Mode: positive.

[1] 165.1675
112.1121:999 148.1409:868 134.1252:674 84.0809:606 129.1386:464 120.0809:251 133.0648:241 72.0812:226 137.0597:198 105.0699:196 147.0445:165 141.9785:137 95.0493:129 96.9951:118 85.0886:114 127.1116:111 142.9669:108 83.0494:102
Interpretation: Neutral losses: NH3 to 148.1409, CH5N to 134.1252. No formula scored well. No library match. It comes off at 7.5 min.

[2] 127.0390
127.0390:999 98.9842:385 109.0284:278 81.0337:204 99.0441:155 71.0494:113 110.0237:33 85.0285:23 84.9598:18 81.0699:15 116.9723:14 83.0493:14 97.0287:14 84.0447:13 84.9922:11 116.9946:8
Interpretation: The ion is C6H7O3+. Possibly formed in the source. It comes off at 7.4 min.
Annotated peaks: 71.0494: C4H7O+ (C2O2 lost) | 81.0337: C5H5O+ (CH2O2 lost) | 85.0285: C4H5O2+ (C2H2O lost) | 99.0441: C5H7O2+ (CO lost) | 109.0284: C6H5O2+ (H2O lost) | 127.0390: C6H7O3+ precursor

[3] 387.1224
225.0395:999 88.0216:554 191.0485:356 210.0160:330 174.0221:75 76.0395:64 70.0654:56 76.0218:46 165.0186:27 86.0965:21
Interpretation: Best ion formula, uncertain: C16H23N2O7S+. Another ion of the same compound would help confirm this. It comes off at 7.4 min.
Annotated peaks: 70.0654: C4H8N+ | 76.0218: C2H6NS+ | 76.0395: C2H6NO2+ | 88.0216: C3H6NS+ | 174.0221: C6H8NO3S+ | 210.0160: C9H6O6+• | 225.0395: C10H9O6+ (C6H14N2OS lost)

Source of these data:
Species: Solanum lycopersicum
Instrument: Q Exactive
Study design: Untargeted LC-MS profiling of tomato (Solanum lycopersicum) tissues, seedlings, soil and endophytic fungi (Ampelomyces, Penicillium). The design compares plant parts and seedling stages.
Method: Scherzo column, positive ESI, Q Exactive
Extract: methanol-water (1:1)
Material: Seedling
Time: 2 days post planting
Study: Tomato Endophyte Positive Mode
Tags: Tomato, Endophyte
